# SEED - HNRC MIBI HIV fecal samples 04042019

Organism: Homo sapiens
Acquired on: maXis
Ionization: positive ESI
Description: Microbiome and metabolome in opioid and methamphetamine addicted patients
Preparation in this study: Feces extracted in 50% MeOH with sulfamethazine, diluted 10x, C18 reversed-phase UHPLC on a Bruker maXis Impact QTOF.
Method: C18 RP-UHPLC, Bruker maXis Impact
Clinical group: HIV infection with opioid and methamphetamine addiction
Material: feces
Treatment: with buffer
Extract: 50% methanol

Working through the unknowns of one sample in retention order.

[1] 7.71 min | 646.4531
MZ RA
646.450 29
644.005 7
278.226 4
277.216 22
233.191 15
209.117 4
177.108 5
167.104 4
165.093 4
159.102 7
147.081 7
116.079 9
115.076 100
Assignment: [M+NH4]+ of C34H60O10; best candidate, uncertain: CCCCCCCCc1ccc(OCCOCCOCCOCCOCCOCCOCCOCCOC(=O)CCC)cc1. Class: Benzene and substituted derivatives.
Peak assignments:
115.076 C6H11O2+
147.081 C10H11O+
159.102 C8H15O3+
233.191 C16H25O+
277.216 C18H29O2+
646.450 C34H64NO10+ precursor
Candidates, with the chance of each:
0.69 CCCCCCCCc1ccc(OCCOCCOCCOCCOCCOCCOCCOCCOC(=O)CCC)cc1 as [M+NH4]+
0.05 CCCCCCCCc1ccc(OCCOCCOCCOCCOCCOCCOCCOCCOCCOCCN)cc1 as [M+H]+
0.05 C=COCCOCCOCCOCCOCCOCCOCCOCCOCCOc1ccc(CCCCCCCC)cc1 as [M+NH4]+
0.21 other

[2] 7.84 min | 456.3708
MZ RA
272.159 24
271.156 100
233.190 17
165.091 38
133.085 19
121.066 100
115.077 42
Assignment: Ion C26H50NO5+, likely [M+NH4]+ of C26H46O5; structure open. This scan alone may not settle the call.
Peak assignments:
115.077 C6H11O2+
121.066 C8H9O+
165.091 C10H13O2+
233.190 C16H25O+
271.156 C14H23O5+ loss of C12H27N
Candidates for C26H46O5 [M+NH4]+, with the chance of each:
0.37 2-[2-[2-(2-dodecoxyethoxy)ethoxy]ethoxy]ethoxybenzene, CCCCCCCCCCCCOCCOCCOCCOCCOc1ccccc1
0.63 other

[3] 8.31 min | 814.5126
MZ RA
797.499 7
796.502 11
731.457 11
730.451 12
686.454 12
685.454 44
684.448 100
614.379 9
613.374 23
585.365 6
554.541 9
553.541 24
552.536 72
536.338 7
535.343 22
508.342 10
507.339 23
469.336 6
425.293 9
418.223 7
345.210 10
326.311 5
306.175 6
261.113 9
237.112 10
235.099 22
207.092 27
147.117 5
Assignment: Losses from the precursor: H2O to 796.502. By mass alone: 147.117 C11H15+. No formula scored well. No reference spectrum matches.

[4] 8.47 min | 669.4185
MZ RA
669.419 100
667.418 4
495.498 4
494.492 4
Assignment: Best ion formula, uncertain: C34H62NaO11+. Another ion of the same compound would help confirm this.

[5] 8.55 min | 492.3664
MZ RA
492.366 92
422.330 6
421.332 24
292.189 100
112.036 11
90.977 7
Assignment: Ion C27H51NNaO5+, likely [M+Na]+ of C27H51NO5; structure open. This scan alone may not settle the call.
Peak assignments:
112.036 C3H7NNaO2+
292.189 C15H27NNaO3+
492.366 C27H51NNaO5+ precursor

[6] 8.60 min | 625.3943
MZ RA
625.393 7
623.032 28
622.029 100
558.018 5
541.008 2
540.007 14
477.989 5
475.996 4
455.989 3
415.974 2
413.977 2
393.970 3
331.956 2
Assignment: Best ion formula, uncertain: C34H57O10+. The call may need more than this one scan. Much of the strong signal is not assigned to this ion.

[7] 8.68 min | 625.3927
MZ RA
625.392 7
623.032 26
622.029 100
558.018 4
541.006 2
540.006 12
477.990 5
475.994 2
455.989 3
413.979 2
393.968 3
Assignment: Best ion formula, uncertain: C34H57O10+. The call may need more than this one scan. Much of the strong signal is not assigned to this ion.

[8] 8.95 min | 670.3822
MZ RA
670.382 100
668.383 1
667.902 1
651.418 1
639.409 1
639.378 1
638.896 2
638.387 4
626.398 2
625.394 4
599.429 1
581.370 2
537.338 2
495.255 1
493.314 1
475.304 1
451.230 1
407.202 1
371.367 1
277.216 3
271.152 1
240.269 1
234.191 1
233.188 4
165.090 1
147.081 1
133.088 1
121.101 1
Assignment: By mass alone: 121.101 C9H13+. No formula scored well. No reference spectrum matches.

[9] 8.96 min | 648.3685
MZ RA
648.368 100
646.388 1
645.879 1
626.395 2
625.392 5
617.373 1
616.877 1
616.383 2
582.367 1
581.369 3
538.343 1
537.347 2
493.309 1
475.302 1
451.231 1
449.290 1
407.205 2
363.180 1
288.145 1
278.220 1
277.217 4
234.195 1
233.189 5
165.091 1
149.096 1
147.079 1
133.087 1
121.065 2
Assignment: By mass alone: 133.087 C6H13O3+, 121.065 C8H9O+. No formula scored well. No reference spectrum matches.

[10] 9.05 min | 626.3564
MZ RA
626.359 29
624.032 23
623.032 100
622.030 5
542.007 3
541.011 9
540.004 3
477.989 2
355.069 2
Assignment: Ion formula C32H52NO11+; adduct and structure open. Much of the strong signal is not assigned to this ion.

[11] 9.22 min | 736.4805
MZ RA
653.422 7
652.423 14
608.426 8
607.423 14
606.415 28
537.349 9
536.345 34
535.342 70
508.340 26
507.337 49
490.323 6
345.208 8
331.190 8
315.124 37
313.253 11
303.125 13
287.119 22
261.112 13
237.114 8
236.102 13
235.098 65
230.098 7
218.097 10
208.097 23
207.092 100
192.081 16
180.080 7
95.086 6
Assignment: By mass alone: 95.086 C7H11+. No formula scored well. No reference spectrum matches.

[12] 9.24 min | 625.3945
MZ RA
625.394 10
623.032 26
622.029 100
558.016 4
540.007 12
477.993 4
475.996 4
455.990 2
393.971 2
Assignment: Best ion formula, uncertain: C32H58NaO10+. Another ion of the same compound would help confirm this. Much of the strong signal is not assigned to this ion.

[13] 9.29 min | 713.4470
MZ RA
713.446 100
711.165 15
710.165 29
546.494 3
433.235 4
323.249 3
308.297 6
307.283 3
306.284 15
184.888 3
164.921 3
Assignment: Best ion formula, uncertain: C36H66NaO12+. Another ion of the same compound would help confirm this.

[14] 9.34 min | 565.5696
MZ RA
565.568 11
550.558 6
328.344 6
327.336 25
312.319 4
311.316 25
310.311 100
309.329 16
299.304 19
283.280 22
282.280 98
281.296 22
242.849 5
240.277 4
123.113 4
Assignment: Best ion formula, uncertain: C36H73N2O2+. The call may need more than this one scan.
Peak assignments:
281.296 C18H37N2+
282.280 C18H36NO+
310.311 C20H40NO+
565.568 C36H73N2O2+ precursor
Candidates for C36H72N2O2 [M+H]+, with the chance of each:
0.10 N-[2-(hexadecanoylamino)ethyl]octadecanamide, CCCCCCCCCCCCCCCCCC(=O)NCCNC(=O)CCCCCCCCCCCCCCC
0.04 CCCCCCCCCCCCCCCC(=O)NCCN(CC)C(=O)CCCCCCCCCCCCCCC (in silico)
0.86 other

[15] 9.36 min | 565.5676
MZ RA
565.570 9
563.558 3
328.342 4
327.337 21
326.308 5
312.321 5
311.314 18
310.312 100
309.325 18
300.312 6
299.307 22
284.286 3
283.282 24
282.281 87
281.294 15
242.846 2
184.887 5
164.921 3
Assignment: Best ion formula, uncertain: C36H73N2O2+. The call may need more than this one scan.
Peak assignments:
282.281 C18H36NO+
299.307 C18H39N2O+
310.312 C20H40NO+
326.308 C20H40NO2+
327.337 C20H43N2O+
565.570 C36H73N2O2+ precursor
Candidates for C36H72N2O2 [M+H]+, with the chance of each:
0.11 N-[2-(hexadecanoylamino)ethyl]octadecanamide, CCCCCCCCCCCCCCCCCC(=O)NCCNC(=O)CCCCCCCCCCCCCCC
0.05 CCCCCCCCCCCCCCCC(=O)NCCN(CC)C(=O)CCCCCCCCCCCCCCC (in silico)
0.84 other

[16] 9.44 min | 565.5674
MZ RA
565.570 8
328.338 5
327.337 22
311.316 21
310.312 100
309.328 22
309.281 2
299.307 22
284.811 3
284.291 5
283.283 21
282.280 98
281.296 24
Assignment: [M+H]+ of C36H72N2O2; probably N-[2-(hexadecanoylamino)ethyl]octadecanamide, CCCCCCCCCCCCCCCCCC(=O)NCCNC(=O)CCCCCCCCCCCCCCC or a near isomer.
Peak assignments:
281.296 C18H37N2+
282.280 C18H36NO+
299.307 C18H39N2O+
309.328 C20H41N2+
310.312 C20H40NO+
327.337 C20H43N2O+
565.570 C36H73N2O2+ precursor
Candidates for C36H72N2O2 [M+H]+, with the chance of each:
0.73 N-[2-(hexadecanoylamino)ethyl]octadecanamide, CCCCCCCCCCCCCCCCCC(=O)NCCNC(=O)CCCCCCCCCCCCCCC
0.27 other

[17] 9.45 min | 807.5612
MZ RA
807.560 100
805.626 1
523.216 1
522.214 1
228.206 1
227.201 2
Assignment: Ion formula C44H80NaO11+; adduct and structure open. Another ion of the same compound would help confirm this.

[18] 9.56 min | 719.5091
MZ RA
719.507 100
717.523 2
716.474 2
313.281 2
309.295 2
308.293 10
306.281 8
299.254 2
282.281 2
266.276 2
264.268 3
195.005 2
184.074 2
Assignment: Best ion formula, uncertain: C40H72NaO9+. Another ion of the same compound would help confirm this.

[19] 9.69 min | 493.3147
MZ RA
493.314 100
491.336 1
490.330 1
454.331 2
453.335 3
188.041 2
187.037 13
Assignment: [M+Na]+ of C26H46O7; best candidate, uncertain: CC(C)(C)CC(C)(C)c1ccc(OCCOCCOCCOCCOCCOCCO)cc1. Another ion of the same compound would help confirm this.
